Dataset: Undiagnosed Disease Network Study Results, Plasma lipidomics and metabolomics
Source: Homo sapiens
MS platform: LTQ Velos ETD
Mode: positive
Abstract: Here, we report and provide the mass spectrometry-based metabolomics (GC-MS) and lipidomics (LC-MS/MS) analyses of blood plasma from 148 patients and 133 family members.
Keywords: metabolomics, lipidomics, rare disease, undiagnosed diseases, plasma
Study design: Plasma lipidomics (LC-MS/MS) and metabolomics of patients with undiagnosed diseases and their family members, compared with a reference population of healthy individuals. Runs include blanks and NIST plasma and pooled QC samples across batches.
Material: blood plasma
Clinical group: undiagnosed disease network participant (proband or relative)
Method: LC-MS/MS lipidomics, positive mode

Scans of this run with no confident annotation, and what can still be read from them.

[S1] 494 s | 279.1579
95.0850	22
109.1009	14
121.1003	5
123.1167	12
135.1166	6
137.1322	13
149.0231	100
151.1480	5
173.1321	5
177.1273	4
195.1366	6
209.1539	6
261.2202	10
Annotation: Ion C16H23O4+, likely [M+H]+ of C16H22O4; structure open. Likely class: Benzene and substituted derivatives.
Peaks:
- 95.0850 C7H11+ loss of C9H12O4
- 109.1009 C8H13+ loss of C8H10O4
- 121.1003 C9H13+ loss of C7H10O4
- 123.1167 C9H15+ loss of C7H8O4
- 135.1166 C10H15+ loss of C6H8O4
- 137.1322 C10H17+ loss of C6H6O4
- 149.0231 C8H5O3+ loss of C8H18O
- 151.1480 C11H19+ loss of C5H4O4
- 173.1321 C13H17+ loss of C3H6O4
- 177.1273 C12H17O+ loss of C4H6O3
- 195.1366 C12H19O2+ loss of C4H4O2
- 209.1539 C13H21O2+ loss of C3H2O2
Chance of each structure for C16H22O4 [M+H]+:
- Dibutyl phthalate, CCCCOC(=O)c1ccccc1C(=O)OCCCC 30%
- Diisobutyl phthalate, CC(C)COC(=O)c1ccccc1C(=O)OCC(C)C 10%
- MEHP, CCCCC(CC)COC(=O)c1ccccc1C(=O)O 4%
- other 56%

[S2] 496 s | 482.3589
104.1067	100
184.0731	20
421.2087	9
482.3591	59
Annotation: Likely the lipid LPC O-16:0 (C24H52NO6P, [M+H]+).
Peaks:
- 104.1067 C5H14NO+
- 184.0731 C5H15NO4P+
- 482.3591 C24H53NO6P+ (precursor)

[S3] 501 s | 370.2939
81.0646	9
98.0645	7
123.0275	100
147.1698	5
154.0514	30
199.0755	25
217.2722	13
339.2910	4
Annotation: Best ion formula, uncertain: C21H40NO4+. A better scan would help confirm this. Much of the strong signal is not assigned to this ion.

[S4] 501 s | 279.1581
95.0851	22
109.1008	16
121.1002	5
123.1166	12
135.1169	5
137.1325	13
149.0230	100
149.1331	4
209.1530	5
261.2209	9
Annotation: Ion C16H23O4+, likely [M+H]+ of C16H22O4; structure open. Likely class: Benzene and substituted derivatives.
Peaks:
- 95.0851 C7H11+ loss of C9H12O4
- 109.1008 C8H13+ loss of C8H10O4
- 121.1002 C9H13+ loss of C7H10O4
- 123.1166 C9H15+ loss of C7H8O4
- 135.1169 C10H15+ loss of C6H8O4
- 137.1325 C10H17+ loss of C6H6O4
- 149.0230 C8H5O3+ loss of C8H18O
- 149.1331 C11H17+ loss of C5H6O4
- 209.1530 C13H21O2+ loss of C3H2O2
Chance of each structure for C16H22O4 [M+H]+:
- Dibutyl phthalate, CCCCOC(=O)c1ccccc1C(=O)OCCCC 30%
- Diisobutyl phthalate, CC(C)COC(=O)c1ccccc1C(=O)OCC(C)C 7%
- MEHP, CCCCC(CC)COC(=O)c1ccccc1C(=O)O 5%
- other 58%

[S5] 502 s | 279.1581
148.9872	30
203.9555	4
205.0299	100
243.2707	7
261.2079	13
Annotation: Composition C16H23O4+; not identified further. A better scan would help confirm this. Much of the strong signal is not assigned to this ion.

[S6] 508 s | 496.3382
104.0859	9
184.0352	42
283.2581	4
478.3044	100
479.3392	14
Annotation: Composition C24H51NO7P+; not identified further. A better scan would help confirm this.

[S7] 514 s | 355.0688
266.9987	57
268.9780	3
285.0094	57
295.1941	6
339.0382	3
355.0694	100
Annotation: Likely siloxane background ion.

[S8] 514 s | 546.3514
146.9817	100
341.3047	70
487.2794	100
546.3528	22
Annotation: Likely the lipid LPC 18:0 (C26H54NO7P, [M+Na]+).
Peaks:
- 146.9817 C2H5NaO4P+
- 341.3047 C21H41O3+
- 487.2794 C23H45NaO7P+ loss of C3H9N
- 546.3528 C26H54NNaO7P+ (precursor)

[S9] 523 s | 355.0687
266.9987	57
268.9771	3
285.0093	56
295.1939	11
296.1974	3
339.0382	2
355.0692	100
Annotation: Likely siloxane background ion.

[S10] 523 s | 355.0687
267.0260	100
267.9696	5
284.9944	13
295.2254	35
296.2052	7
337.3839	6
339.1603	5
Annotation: Likely siloxane background ion. A better scan would help confirm this.

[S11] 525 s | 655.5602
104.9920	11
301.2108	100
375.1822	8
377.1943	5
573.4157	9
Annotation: Best ion formula, uncertain: C38H75N2O6+. A better scan would help confirm this.
Peaks:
- 301.2108 C15H29N2O4+

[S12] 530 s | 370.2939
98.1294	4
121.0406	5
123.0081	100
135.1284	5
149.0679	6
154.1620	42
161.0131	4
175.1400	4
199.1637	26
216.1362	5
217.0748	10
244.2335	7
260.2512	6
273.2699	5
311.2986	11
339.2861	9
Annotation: Best ion formula, uncertain: C21H40NO4+.

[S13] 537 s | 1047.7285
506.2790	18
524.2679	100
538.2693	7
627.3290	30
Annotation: Composition C52H109N2O14P2+; not identified further. A better scan would help confirm this. Much of the strong signal is not assigned to this ion.

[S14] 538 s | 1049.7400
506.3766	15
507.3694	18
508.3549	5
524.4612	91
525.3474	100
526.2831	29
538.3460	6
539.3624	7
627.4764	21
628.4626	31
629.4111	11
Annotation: Best ion formula, uncertain: C52H109N2O14P2+. The selected precursor is its M+2 isotope peak.

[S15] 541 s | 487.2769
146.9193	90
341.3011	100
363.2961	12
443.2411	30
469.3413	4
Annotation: Best ion formula, uncertain: C23H45NaO7P+. A better scan would help confirm this.

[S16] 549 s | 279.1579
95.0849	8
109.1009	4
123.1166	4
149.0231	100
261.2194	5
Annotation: [M+H]+ of C16H22O4; a weak lead is Dibutyl phthalate, CCCCOC(=O)c1ccccc1C(=O)OCCCC or something close to it. Likely class: Benzene and substituted derivatives.
Peaks:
- 95.0849 C7H11+ loss of C9H12O4
- 109.1009 C8H13+ loss of C8H10O4
- 123.1166 C9H15+ loss of C7H8O4
- 149.0231 C8H5O3+ loss of C8H18O
Chance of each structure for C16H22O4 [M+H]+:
- Dibutyl phthalate, CCCCOC(=O)c1ccccc1C(=O)OCCCC 51%
- Diisobutyl phthalate, CC(C)COC(=O)c1ccccc1C(=O)OCC(C)C 7%
- MEHP, CCCCC(CC)COC(=O)c1ccccc1C(=O)O 5%
- other 37%

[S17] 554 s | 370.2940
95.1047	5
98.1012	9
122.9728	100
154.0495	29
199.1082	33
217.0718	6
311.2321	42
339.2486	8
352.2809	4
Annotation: Best ion formula, uncertain: C21H40NO4+. A better scan would help confirm this. Much of the strong signal is not assigned to this ion.

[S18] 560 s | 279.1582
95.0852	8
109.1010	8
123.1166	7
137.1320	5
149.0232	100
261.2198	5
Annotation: [M+H]+ of C16H22O4; a weak lead is Dibutyl phthalate, CCCCOC(=O)c1ccccc1C(=O)OCCCC or something close to it. Likely class: Benzene and substituted derivatives.
Peaks:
- 95.0852 C7H11+ loss of C9H12O4
- 109.1010 C8H13+ loss of C8H10O4
- 123.1166 C9H15+ loss of C7H8O4
- 137.1320 C10H17+ loss of C6H6O4
- 149.0232 C8H5O3+ loss of C8H18O
Chance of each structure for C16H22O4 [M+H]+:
- Dibutyl phthalate, CCCCOC(=O)c1ccccc1C(=O)OCCCC 51%
- Diisobutyl phthalate, CC(C)COC(=O)c1ccccc1C(=O)OCC(C)C 7%
- MEHP, CCCCC(CC)COC(=O)c1ccccc1C(=O)O 5%
- other 37%

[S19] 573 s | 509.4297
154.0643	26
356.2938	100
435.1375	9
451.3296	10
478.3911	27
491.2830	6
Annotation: Best ion formula, uncertain: C30H57N2O4+. A better scan would help confirm this.
